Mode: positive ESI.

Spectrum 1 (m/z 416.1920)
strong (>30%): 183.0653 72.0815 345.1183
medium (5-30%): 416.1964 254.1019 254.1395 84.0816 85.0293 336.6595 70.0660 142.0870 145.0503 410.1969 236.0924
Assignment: Ion C19H30NO9+, likely [M+H]+ of C19H29NO9; structure open. A better scan would help confirm this. Estimated probability 0.72. Eluted at 116 s.
Peak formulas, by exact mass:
70.0660 C4H8N+
72.0815 C4H10N+
84.0816 C5H10N+
85.0293 C4H5O2+
142.0870 C7H12NO2+
145.0503 C6H9O4+
183.0653 C9H11O4+
236.0924 C12H14NO4+
254.1019 C12H16NO5+
254.1395 C13H20NO4+
345.1183 C15H21O9+ (loss of C4H9N)
416.1964 C19H30NO9+ (precursor)
Structure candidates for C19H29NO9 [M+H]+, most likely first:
COc1cc(CC(C(=O)[O-])[N+](C)(C)C)ccc1OC1OC(CO)C(O)C(O)C1O (in silico) (0.12)
not listed (0.88)

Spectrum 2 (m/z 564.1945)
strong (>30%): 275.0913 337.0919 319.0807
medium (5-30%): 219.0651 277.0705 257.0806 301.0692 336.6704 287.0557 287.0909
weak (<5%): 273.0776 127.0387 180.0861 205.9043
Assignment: Ion C23H34NO15+, likely [M+NH4]+ of C23H30O15; structure open. Estimated probability 0.74. Eluted at 117 s.
Peak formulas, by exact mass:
127.0387 C6H7O3+
219.0651 C12H11O4+
257.0806 C15H13O4+
275.0913 C15H15O5+
277.0705 C14H13O6+
287.0557 C15H11O6+
287.0909 C16H15O5+
337.0919 C16H17O8+

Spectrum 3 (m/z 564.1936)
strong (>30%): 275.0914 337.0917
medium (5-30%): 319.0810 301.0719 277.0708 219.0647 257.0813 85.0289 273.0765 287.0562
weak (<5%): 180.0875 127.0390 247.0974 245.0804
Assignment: Ion C23H34NO15+, likely [M+NH4]+ of C23H30O15; structure open. Estimated probability 0.74. Eluted at 139 s.
Peak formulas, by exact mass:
85.0289 C4H5O2+
219.0647 C12H11O4+
257.0813 C15H13O4+
273.0765 C15H13O5+
275.0914 C15H15O5+
277.0708 C14H13O6+
287.0562 C15H11O6+
301.0719 C16H13O6+
337.0917 C16H17O8+

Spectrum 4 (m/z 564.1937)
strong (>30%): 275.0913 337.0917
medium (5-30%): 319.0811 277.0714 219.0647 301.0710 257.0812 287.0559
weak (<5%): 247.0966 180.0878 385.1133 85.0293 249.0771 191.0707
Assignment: Ion C23H34NO15+, likely [M+NH4]+ of C23H30O15; structure open. Estimated probability 0.75. Eluted at 141 s.
Peak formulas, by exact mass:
180.0878 C6H14NO5+
219.0647 C12H11O4+
247.0966 C14H15O4+
257.0812 C15H13O4+
275.0913 C15H15O5+
277.0714 C14H13O6+
287.0559 C15H11O6+
301.0710 C16H13O6+
337.0917 C16H17O8+

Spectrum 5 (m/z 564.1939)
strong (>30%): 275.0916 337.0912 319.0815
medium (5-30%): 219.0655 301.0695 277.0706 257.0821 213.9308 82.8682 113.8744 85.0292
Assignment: Ion C23H34NO15+, likely [M+NH4]+ of C23H30O15; structure open. Estimated probability 0.74. Eluted at 141 s.
Peak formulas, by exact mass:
85.0292 C4H5O2+
219.0655 C12H11O4+
257.0821 C15H13O4+
275.0916 C15H15O5+
277.0706 C14H13O6+
301.0695 C16H13O6+
337.0912 C16H17O8+

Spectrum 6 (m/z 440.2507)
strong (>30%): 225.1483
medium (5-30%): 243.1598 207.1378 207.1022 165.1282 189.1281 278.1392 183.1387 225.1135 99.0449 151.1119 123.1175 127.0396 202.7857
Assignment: Best ion formula, uncertain: C19H38NO10+. Estimated probability 0.65. Eluted at 203 s.
Peak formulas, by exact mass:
99.0449 C5H7O2+
123.1175 C9H15+
127.0396 C6H7O3+
151.1119 C10H15O+
165.1282 C11H17O+
183.1387 C11H19O2+
189.1281 C13H17O+
207.1022 C12H15O3+
207.1378 C13H19O2+
225.1135 C12H17O4+
225.1483 C13H21O3+
243.1598 C13H23O4+

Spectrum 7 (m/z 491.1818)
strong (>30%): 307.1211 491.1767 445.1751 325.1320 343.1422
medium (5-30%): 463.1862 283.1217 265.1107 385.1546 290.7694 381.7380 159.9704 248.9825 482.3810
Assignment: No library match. Ranked ion formulas (unconfirmed): C19H31N4O9S+, score 0.11. Losses from the precursor: CO to 463.1862, CH2O2 to 445.1751. Eluted at 204 s.

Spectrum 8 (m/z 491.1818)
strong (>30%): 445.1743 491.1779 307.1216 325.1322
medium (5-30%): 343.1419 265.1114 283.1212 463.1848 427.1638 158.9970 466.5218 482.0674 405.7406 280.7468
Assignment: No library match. Ranked ion formulas (unconfirmed): C27H27N2O7+, score 0.88. Top candidate: [M+H]+ of C27H26N2O7. Under C27H27N2O7+: peaks explained: 463.1848 C26H27N2O6+, 445.1743 C26H25N2O5+, 427.1638 C26H23N2O4+, 325.1322 C22H17N2O+. Eluted at 205 s.

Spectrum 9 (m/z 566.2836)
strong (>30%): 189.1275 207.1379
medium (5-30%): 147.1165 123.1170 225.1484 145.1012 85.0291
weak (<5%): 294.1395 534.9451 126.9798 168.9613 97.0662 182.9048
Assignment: Ion C25H44NO13+, likely [M+NH4]+ of C25H40O13; structure open. Another ion of the same compound would help confirm this. Estimated probability 0.83. Eluted at 211 s.
Peak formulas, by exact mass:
85.0291 C4H5O2+
123.1170 C9H15+
145.1012 C11H13+
147.1165 C11H15+
189.1275 C13H17O+
207.1379 C13H19O2+
225.1484 C13H21O3+

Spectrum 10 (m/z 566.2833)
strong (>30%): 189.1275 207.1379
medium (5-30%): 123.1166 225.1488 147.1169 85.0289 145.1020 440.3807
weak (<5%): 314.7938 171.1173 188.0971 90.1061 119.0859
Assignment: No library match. Ranked ion formulas (unconfirmed): C25H44NO13+, score 0.42. Low-mass fragments fit 147.1169 C11H15+, 145.1020 C11H13+, 123.1166 C9H15+, 85.0289 C4H5O2+. Eluted at 212 s.

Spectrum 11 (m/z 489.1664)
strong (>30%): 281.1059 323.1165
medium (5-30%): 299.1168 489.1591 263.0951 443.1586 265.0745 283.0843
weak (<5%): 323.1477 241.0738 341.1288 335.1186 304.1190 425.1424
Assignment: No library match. Ranked ion formulas (unconfirmed): C27H25N2O7+, score 0.59. Top candidate: [M+H]+ of C27H24N2O7. Under C27H25N2O7+: fragment formulas: 443.1586 C26H23N2O5+, 323.1165 C22H15N2O+, 299.1168 C20H15N2O+. Eluted at 215 s.

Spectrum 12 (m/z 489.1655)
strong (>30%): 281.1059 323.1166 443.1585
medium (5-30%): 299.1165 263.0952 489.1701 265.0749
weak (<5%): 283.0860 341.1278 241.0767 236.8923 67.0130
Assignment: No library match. Ranked ion formulas (unconfirmed): C27H25N2O7+, score 0.77. Top candidate: [M+H]+ of C27H24N2O7. Under C27H25N2O7+: main product ions: 443.1585 C26H23N2O5+, 323.1166 C22H15N2O+, 283.0860 C19H11N2O+. Eluted at 216 s.

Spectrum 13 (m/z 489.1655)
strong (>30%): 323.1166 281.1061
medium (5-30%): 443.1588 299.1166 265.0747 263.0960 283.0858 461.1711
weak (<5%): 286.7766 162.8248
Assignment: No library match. Ranked ion formulas (unconfirmed): C18H33O13S+, score 0.32. Losses from the precursor: CH2O2 to 443.1588. Eluted at 217 s.

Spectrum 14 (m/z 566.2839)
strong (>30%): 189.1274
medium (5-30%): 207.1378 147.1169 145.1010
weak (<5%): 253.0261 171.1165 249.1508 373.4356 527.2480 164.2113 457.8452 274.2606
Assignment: Ion C25H44NO13+, likely [M+NH4]+ of C25H40O13; structure open. A better scan would help confirm this. Estimated probability 0.77. Eluted at 224 s.
Peak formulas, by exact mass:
145.1010 C11H13+
147.1169 C11H15+
189.1274 C13H17O+
207.1378 C13H19O2+

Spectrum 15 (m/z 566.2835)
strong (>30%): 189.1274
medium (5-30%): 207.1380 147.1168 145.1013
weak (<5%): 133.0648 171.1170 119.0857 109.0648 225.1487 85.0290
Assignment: Ion C25H44NO13+, likely [M+NH4]+ of C25H40O13; structure open. A better scan would help confirm this. Estimated probability 0.79. Eluted at 224 s.
Peak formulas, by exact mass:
145.1013 C11H13+
147.1168 C11H15+
189.1274 C13H17O+
207.1380 C13H19O2+

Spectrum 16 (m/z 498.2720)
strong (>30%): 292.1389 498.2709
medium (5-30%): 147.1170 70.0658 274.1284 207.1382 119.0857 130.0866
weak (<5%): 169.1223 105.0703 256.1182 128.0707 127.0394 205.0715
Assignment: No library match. Ranked ion formulas (unconfirmed): C25H40NO9+, score 0.24. Low-mass fragments fit 147.1170 C11H15+, 130.0866 C6H12NO2+, 119.0857 C9H11+, 70.0658 C4H8N+. Eluted at 225 s.

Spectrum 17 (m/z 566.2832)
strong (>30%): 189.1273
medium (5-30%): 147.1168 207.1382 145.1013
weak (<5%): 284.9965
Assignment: Ion C25H44NO13+, likely [M+NH4]+ of C25H40O13; structure open. A better scan would help confirm this. Estimated probability 0.84. Eluted at 226 s.
Peak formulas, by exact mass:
145.1013 C11H13+
147.1168 C11H15+
189.1273 C13H17O+
207.1382 C13H19O2+

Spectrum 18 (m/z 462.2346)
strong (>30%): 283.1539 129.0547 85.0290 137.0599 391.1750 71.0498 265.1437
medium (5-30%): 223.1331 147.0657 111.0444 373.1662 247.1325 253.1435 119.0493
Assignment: Best ion formula, uncertain: C21H36NO10+. Another ion of the same compound would help confirm this. Estimated probability 0.61. Eluted at 229 s.
Peak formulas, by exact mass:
71.0498 C4H7O+
85.0290 C4H5O2+
111.0444 C6H7O2+
119.0493 C8H7O+
129.0547 C6H9O3+
137.0599 C8H9O2+
147.0657 C6H11O4+
223.1331 C13H19O3+
247.1325 C15H19O3+
253.1435 C14H21O4+
265.1437 C15H21O4+
283.1539 C15H23O5+
373.1662 C21H25O6+ (loss of H11NO4)
391.1750 C21H27O7+ (loss of H9NO3)

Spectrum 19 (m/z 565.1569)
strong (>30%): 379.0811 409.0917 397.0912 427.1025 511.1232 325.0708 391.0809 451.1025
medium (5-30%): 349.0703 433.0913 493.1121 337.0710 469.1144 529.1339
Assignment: The ion is C26H29O14+. Class: Flavonoids. Estimated probability 1.00. Eluted at 233 s.
Peak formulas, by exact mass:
325.0708 C18H13O6+
337.0710 C19H13O6+
397.0912 C21H17O8+
427.1025 C22H19O9+
433.0913 C24H17O8+
451.1025 C24H19O9+
469.1144 C24H21O10+ (loss of C2H8O4)
493.1121 C26H21O10+ (loss of H8O4)
511.1232 C26H23O11+ (loss of 3 H2O)
529.1339 C26H25O12+ (loss of 2 H2O)

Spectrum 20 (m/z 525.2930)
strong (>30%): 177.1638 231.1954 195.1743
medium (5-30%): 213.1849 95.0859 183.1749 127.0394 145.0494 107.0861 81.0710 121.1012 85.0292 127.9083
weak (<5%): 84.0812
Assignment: Best ion formula, uncertain: C24H45O12+. Estimated probability 0.79. Eluted at 236 s.
Peak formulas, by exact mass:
85.0292 C4H5O2+
95.0859 C7H11+
107.0861 C8H11+
121.1012 C9H13+
127.0394 C6H7O3+
145.0494 C6H9O4+
177.1638 C13H21+
183.1749 C12H23O+
195.1743 C13H23O+
213.1849 C13H25O2+
231.1954 C13H27O3+

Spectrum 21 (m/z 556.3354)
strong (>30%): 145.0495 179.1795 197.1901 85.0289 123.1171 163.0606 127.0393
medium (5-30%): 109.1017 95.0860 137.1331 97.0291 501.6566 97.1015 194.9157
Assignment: [M+NH4]+ of C25H46O12; a weak lead is CC(CCC1C(C)CC(OC2OC(CO)C(O)C(O)C2O)CC1(C)C)OC1OC(CO)C(O)C(O)C1O or something close to it. Estimated probability 0.51. Eluted at 238 s.
Peak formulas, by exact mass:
85.0289 C4H5O2+
95.0860 C7H11+
97.0291 C5H5O2+
97.1015 C7H13+
109.1017 C8H13+
123.1171 C9H15+
127.0393 C6H7O3+
137.1331 C10H17+
145.0495 C6H9O4+
163.0606 C6H11O5+
179.1795 C13H23+
197.1901 C13H25O+

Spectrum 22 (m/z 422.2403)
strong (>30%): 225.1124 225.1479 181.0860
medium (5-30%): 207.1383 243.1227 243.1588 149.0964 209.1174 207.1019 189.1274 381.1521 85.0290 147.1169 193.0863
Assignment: Ion C19H36NO9+, likely [M+NH4]+ of C19H32O9; structure open. A better scan would help confirm this. Estimated probability 0.75. Eluted at 240 s.
Peak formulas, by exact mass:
85.0290 C4H5O2+
147.1169 C11H15+
149.0964 C10H13O+
181.0860 C10H13O3+
189.1274 C13H17O+
193.0863 C11H13O3+
207.1019 C12H15O3+
207.1383 C13H19O2+
209.1174 C12H17O3+
225.1124 C12H17O4+
225.1479 C13H21O3+
243.1227 C12H19O5+
243.1588 C13H23O4+

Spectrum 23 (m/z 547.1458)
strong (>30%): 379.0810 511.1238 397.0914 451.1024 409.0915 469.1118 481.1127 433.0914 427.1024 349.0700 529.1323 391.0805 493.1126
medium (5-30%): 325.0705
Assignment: Likely Isoschaftoside, O=c1cc(-c2ccc(O)cc2)oc2c(C3OC(CO)C(O)C(O)C3O)c(O)c(C3OCC(O)C(O)C3O)c(O)c12 or a close isomer (C26H28O14, [M+H-H2O]+). Class: Flavonoids. Estimated probability 0.85. Eluted at 241 s.
Peak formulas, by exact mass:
325.0705 C18H13O6+
349.0700 C20H13O6+
379.0810 C21H15O7+
397.0914 C21H17O8+
409.0915 C22H17O8+
427.1024 C22H19O9+
433.0914 C24H17O8+
451.1024 C24H19O9+ (loss of C2H8O4)
469.1118 C24H21O10+ (loss of C2H6O3)
481.1127 C25H21O10+ (loss of CH6O3)
493.1126 C26H21O10+ (loss of 3 H2O)
511.1238 C26H23O11+ (loss of 2 H2O)
529.1323 C26H25O12+ (loss of H2O)
Structure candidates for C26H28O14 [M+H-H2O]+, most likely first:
Schaftoside, O=c1cc(-c2ccc(O)cc2)oc2c(C3OCC(O)C(O)C3O)c(O)c(C3OC(CO)C(O)C(O)C3O)c(O)c12 (0.30)
Isoschaftoside, O=c1cc(-c2ccc(O)cc2)oc2c(C3OC(CO)C(O)C(O)C3O)c(O)c(C3OCC(O)C(O)C3O)c(O)c12 (0.23)
Apigenin 6-C-glucoside 8-C-arabinoside, O=c1cc(-c2ccc(O)cc2)oc2c(C3OC(CO)C(O)C3O)c(O)c(C3OC(CO)C(O)C(O)C3O)c(O)c12 (0.08)
O=c1cc(-c2ccc(O)cc2)oc2c(C3OC(CO)C(O)C(O)C3O)c(O)c(C3OC(CO)C(O)C3O)c(O)c12 (0.03)
not listed (0.36)

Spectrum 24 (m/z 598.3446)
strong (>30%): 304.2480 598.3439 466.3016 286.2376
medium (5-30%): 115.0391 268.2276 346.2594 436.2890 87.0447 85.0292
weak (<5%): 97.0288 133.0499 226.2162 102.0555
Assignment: Best ion formula, uncertain: C27H52NO13+. Another ion of the same compound would help confirm this. Estimated probability 0.64. Eluted at 244 s.
Peak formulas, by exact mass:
85.0292 C4H5O2+
87.0447 C4H7O2+
97.0288 C5H5O2+
115.0391 C5H7O3+
133.0499 C5H9O4+
268.2276 C16H30NO2+
286.2376 C16H32NO3+
304.2480 C16H34NO4+
346.2594 C18H36NO5+
436.2890 C21H42NO8+
466.3016 C22H44NO9+
598.3439 C27H52NO13+ (precursor)

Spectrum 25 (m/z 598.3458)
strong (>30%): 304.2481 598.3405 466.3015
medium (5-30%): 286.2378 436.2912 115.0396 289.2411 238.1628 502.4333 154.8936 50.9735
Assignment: Best ion formula, uncertain: C27H52NO13+. Another ion of the same compound would help confirm this. Estimated probability 0.59. Eluted at 244 s.
Peak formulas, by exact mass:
115.0396 C5H7O3+
286.2378 C16H32NO3+
304.2481 C16H34NO4+
436.2912 C21H42NO8+
466.3015 C22H44NO9+
598.3405 C27H52NO13+ (precursor)

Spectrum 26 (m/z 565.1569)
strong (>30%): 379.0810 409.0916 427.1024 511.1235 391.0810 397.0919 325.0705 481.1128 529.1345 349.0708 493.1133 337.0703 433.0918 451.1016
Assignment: The ion is C26H29O14+. Class: Flavonoids. Estimated probability 1.00. Eluted at 245 s.
Peak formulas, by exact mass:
325.0705 C18H13O6+
337.0703 C19H13O6+
397.0919 C21H17O8+
427.1024 C22H19O9+
433.0918 C24H17O8+
451.1016 C24H19O9+
481.1128 C25H21O10+ (loss of CH8O4)
493.1133 C26H21O10+ (loss of H8O4)
511.1235 C26H23O11+ (loss of 3 H2O)
529.1345 C26H25O12+ (loss of 2 H2O)

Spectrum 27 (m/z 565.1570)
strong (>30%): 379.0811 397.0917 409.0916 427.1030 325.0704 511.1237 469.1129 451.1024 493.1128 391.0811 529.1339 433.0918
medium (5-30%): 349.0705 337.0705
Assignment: The ion is C26H29O14+. Class: Flavonoids. Estimated probability 1.00. Eluted at 246 s.
Peak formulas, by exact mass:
325.0704 C18H13O6+
337.0705 C19H13O6+
397.0917 C21H17O8+
427.1030 C22H19O9+
433.0918 C24H17O8+
451.1024 C24H19O9+
469.1129 C24H21O10+ (loss of C2H8O4)
493.1128 C26H21O10+ (loss of H8O4)
511.1237 C26H23O11+ (loss of 3 H2O)
529.1339 C26H25O12+ (loss of 2 H2O)

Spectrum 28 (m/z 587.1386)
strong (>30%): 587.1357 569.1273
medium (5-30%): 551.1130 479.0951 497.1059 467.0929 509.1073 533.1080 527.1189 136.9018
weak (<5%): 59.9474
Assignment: Tentatively Schaftoside, O=c1cc(-c2ccc(O)cc2)oc2c(C3OCC(O)C(O)C3O)c(O)c(C3OC(CO)C(O)C(O)C3O)c(O)c12 (C26H28O14, [M+Na]+). Class: Flavonoids. Estimated probability 0.62. Eluted at 246 s.
Peak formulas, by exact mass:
467.0929 C22H20NaO10+
479.0951 C23H20NaO10+
569.1273 C26H26NaO13+ (loss of H2O)
587.1357 C26H28NaO14+ (precursor)
Structure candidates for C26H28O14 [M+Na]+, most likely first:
Schaftoside, O=c1cc(-c2ccc(O)cc2)oc2c(C3OCC(O)C(O)C3O)c(O)c(C3OC(CO)C(O)C(O)C3O)c(O)c12 (0.62)
Isoschaftoside, O=c1cc(-c2ccc(O)cc2)oc2c(C3OC(CO)C(O)C(O)C3O)c(O)c(C3OCC(O)C(O)C3O)c(O)c12 (0.11)
COc1ccc(-c2cc(=O)c3c(O)c(C4OCC(O)C(O)C4O)c(O)c(C4OCC(O)C(O)C4O)c3o2)cc1O (0.03)
not listed (0.24)

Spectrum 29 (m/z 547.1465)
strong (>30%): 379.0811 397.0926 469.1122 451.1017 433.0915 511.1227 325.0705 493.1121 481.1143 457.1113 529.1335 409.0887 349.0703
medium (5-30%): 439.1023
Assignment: Likely Isoschaftoside, O=c1cc(-c2ccc(O)cc2)oc2c(C3OC(CO)C(O)C(O)C3O)c(O)c(C3OCC(O)C(O)C3O)c(O)c12 or a close isomer (C26H28O14, [M+H-H2O]+). Class: Flavonoids. Estimated probability 0.84. Eluted at 246 s.
Peak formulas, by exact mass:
325.0705 C18H13O6+
349.0703 C20H13O6+
379.0811 C21H15O7+
397.0926 C21H17O8+
433.0915 C24H17O8+
439.1023 C23H19O9+
451.1017 C24H19O9+ (loss of C2H8O4)
457.1113 C23H21O10+ (loss of C3H6O3)
469.1122 C24H21O10+ (loss of C2H6O3)
481.1143 C25H21O10+ (loss of CH6O3)
493.1121 C26H21O10+ (loss of 3 H2O)
511.1227 C26H23O11+ (loss of 2 H2O)
529.1335 C26H25O12+ (loss of H2O)
Structure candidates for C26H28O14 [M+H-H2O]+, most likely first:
Schaftoside, O=c1cc(-c2ccc(O)cc2)oc2c(C3OCC(O)C(O)C3O)c(O)c(C3OC(CO)C(O)C(O)C3O)c(O)c12 (0.30)
Isoschaftoside, O=c1cc(-c2ccc(O)cc2)oc2c(C3OC(CO)C(O)C(O)C3O)c(O)c(C3OCC(O)C(O)C3O)c(O)c12 (0.23)
Apigenin 6-C-glucoside 8-C-arabinoside, O=c1cc(-c2ccc(O)cc2)oc2c(C3OC(CO)C(O)C3O)c(O)c(C3OC(CO)C(O)C(O)C3O)c(O)c12 (0.08)
O=c1cc(-c2ccc(O)cc2)oc2c(C3OC(CO)C(O)C(O)C3O)c(O)c(C3OC(CO)C(O)C3O)c(O)c12 (0.03)
not listed (0.36)

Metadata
Organism: Beaucarnea recurvata
MS platform: Orbitrap Fusion
Material: leaf
Setting: botanical garden, adult live plants
Dataset: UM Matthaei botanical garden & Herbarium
